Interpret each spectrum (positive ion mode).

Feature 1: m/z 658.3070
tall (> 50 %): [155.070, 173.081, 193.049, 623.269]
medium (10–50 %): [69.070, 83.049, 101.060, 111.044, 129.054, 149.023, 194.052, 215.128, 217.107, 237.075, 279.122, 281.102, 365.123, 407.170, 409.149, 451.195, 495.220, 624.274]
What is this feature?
Tentative composition C31H48NO14+. Confidence 0.56. Elutes at 1586 s.
Annotated peaks: 623.269 C31H43O13+; 495.220 C25H35O10+; 451.195 C23H31O9+; 409.149 C20H25O9+; 407.170 C21H27O8+; 365.123 C18H21O8+; 281.102 C14H17O6+; 279.122 C15H19O5+; 237.075 C12H13O5+; 217.107 C10H17O5+; 215.128 C11H19O4+; 193.049 C10H9O4+; 173.081 C8H13O4+; 155.070 C8H11O3+; 149.023 C8H5O3+; 129.054 C6H9O3+; 111.044 C6H7O2+; 101.060 C5H9O2+; 83.049 C5H7O+; 69.070 C5H9+

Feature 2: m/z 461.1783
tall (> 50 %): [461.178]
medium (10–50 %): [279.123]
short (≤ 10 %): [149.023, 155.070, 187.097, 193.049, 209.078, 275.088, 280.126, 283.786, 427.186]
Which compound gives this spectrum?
No formula scored well. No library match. Elutes at 1586 s.

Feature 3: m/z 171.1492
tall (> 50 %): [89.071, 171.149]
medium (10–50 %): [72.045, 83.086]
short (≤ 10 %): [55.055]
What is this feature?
Ion C9H19N2O+, likely [M+H]+ of C9H18N2O; structure open. Confidence 0.90. Elutes at 1586 s.
Annotated peaks: 171.149 C9H19N2O+ precursor; 89.071 C3H9N2O+; 83.086 C6H11+; 72.045 C3H6NO+; 55.055 C4H7+
Ranked candidates for C9H18N2O [M+H]+: 3-Cyclohexyl-1,1-dimethylurea, CN(C)C(=O)NC1CCCCC1 (14%); none of these (86%)

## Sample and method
Organism or sample type: Mitragyna speciosa
Acquired on: Q Exactive Plus
Method: positive mode, Q Exactive Plus
Material: leaf
Strain: red vein
Title: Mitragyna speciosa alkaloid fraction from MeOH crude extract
